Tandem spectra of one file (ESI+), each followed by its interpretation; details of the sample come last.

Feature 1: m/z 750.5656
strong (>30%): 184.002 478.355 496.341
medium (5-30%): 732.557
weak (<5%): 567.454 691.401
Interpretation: Tentative composition C40H81NO9P+. This scan alone may not settle the call. It comes off at 15.3 min.

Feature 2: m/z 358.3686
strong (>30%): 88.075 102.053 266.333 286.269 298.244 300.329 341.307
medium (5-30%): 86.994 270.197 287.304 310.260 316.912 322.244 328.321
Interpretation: Tentative composition C22H48NO2+. It comes off at 15.1 min.

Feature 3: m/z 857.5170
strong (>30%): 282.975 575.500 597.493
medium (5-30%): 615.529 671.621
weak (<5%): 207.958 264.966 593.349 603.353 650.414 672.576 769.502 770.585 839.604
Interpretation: Tentative composition C43H79NaO13P+. This scan alone may not settle the call. It comes off at 15.0 min.

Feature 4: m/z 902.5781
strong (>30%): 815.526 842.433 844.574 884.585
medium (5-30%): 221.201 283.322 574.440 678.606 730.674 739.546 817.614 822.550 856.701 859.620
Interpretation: Tentative composition C47H85NO13P+. It comes off at 15.3 min.

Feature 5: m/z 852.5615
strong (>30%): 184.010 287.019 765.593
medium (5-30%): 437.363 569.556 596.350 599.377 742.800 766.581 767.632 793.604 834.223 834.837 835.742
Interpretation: Tentative composition C43H83NO13P+. This ion alone may not settle the call. It comes off at 15.1 min.

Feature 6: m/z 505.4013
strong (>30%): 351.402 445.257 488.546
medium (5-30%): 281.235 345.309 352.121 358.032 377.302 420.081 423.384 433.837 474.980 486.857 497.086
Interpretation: Tentative composition C30H53N2O4+. This scan alone may not settle the call. Some main peaks are unassigned, so the spectrum may be mixed. It comes off at 15.0 min.

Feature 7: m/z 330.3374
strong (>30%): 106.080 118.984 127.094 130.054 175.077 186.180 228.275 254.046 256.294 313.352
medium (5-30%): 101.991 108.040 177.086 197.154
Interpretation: Tentative composition C20H44NO2+. Some main peaks are unassigned, so the spectrum may be mixed. It comes off at 15.2 min.

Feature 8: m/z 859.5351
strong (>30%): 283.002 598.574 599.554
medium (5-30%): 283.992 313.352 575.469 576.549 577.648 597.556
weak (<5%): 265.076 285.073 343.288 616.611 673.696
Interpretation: Tentative composition C45H80O13P+. This scan alone may not settle the call. It comes off at 15.1 min.

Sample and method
Organism or sample type: Homo sapiens
Acquired on: LTQ Orbitrap Velos
Run details: material: cells; strain: HEK293T; time: 48 h
Data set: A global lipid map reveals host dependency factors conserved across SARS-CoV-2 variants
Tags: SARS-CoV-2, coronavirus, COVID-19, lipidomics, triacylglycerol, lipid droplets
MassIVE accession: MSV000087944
